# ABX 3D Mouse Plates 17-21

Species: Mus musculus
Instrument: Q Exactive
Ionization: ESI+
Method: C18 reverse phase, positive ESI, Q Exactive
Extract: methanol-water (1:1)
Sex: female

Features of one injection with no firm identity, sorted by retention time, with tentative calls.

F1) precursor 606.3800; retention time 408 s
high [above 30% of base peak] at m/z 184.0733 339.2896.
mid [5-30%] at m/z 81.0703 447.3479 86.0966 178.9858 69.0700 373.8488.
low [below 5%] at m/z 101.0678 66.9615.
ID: Fragments with one fitting formula: 86.0966 C5H12N+, 81.0703 C6H9+, 69.0700 C5H9+. Candidate ion formulas, none certain: C37H52NO6+ (78% of fragment height). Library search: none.

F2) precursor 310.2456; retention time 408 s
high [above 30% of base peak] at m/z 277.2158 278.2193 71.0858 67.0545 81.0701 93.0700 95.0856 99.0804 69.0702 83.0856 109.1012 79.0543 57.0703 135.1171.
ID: Neutral losses: CH4O to 278.2193. A weak lead: FA 18:3;O methyl ester, C19H32O3, [M+H]+. The selected precursor is its M+1 isotope peak. (p = 0.54)

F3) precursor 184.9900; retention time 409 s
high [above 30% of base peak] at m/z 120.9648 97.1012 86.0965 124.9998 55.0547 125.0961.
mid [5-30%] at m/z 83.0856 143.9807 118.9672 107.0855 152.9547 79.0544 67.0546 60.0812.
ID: Reads as inorganic or metal-containing ion. A better scan would help confirm this. (p = 0.78)

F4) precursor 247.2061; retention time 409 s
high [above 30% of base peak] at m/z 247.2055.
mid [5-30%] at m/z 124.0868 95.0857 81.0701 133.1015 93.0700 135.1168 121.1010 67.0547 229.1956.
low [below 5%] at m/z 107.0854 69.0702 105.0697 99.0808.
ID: Neutral losses: H2O to 229.1956. The ion is C17H27O+. (p = 1.00)

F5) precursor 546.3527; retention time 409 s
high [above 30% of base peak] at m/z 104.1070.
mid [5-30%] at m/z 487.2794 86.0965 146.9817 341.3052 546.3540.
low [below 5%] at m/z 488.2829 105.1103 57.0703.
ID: Neutral losses: C3H9N to 487.2794. Ion C26H54NNaO7P+, likely [M+Na]+ of C26H54NO7P; structure open. Class: Glycerophospholipids. (p = 0.99)

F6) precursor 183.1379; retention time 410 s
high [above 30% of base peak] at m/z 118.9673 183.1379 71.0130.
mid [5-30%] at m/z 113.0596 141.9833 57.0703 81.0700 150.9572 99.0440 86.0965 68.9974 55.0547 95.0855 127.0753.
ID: Neutral losses: C4H8 to 127.0753. Fragments with one fitting formula: 113.0596 C6H9O2+, 71.0130 C3H3O2+, 57.0703 C4H9+. No confident formula. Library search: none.

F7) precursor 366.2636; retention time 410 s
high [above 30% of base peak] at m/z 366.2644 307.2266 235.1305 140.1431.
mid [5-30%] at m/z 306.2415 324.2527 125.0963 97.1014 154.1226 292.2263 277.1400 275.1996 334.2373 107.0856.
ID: Neutral losses: CH4O to 334.2373, C2H2O to 324.2527, C2H4O2 to 306.2415, C3H9NO2 to 275.1996. Fragments: 324.2527 C19H34NO3+, 307.2266 C19H31O3+, 140.1431 C9H18N+, 125.0963 C8H13O+. Best ion formula, uncertain: C21H36NO4+. (p = 0.54).
Candidates for C21H35NO4 [M+H]+, with the chance of each: 13% COC(=O)CCCCCCCC(=O)C=CC=CCCCCCNC(C)=O (in silico); 87% other

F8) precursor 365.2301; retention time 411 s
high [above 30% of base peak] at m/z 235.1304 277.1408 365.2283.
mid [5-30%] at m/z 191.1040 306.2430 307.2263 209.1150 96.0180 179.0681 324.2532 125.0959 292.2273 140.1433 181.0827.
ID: A weak lead: FA 18:2;O3 methyl ester, C19H34O5, [M+Na]+. (p = 0.61)
